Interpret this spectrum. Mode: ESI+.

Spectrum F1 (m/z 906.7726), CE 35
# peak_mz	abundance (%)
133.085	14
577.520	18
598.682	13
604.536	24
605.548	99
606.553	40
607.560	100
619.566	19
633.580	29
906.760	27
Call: Tentative composition C55H104NO8+. A better scan would help confirm this. RT 13.7 min.

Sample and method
Mass spectrometer: Obitrap ID-X Tribrid
Study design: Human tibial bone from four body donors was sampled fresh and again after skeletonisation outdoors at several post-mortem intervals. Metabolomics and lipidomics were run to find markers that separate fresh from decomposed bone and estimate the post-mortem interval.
Run type: pooled QC
Method: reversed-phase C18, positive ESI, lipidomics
Sample: material: Bone
Data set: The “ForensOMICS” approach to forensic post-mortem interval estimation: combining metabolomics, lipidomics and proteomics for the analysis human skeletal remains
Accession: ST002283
